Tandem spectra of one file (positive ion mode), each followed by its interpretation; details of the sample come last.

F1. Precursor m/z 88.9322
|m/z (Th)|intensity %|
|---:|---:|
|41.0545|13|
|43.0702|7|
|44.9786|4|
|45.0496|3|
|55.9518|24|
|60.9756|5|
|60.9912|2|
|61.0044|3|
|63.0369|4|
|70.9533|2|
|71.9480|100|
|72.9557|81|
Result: Likely inorganic or metal-containing ion.

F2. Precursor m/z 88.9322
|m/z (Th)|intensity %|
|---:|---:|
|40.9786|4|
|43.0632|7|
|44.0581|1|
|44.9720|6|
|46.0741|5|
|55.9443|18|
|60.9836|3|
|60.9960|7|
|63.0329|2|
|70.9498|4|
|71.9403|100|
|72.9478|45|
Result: Likely inorganic or metal-containing ion.

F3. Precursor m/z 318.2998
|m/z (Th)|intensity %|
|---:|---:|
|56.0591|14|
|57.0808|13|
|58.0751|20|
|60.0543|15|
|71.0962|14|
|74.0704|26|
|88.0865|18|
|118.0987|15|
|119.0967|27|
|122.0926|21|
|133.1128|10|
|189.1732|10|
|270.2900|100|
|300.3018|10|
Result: Tentative composition C18H40NO3+.

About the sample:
Organism: Homo sapiens
MS platform: 6545 Q-TOF LC/MS
Study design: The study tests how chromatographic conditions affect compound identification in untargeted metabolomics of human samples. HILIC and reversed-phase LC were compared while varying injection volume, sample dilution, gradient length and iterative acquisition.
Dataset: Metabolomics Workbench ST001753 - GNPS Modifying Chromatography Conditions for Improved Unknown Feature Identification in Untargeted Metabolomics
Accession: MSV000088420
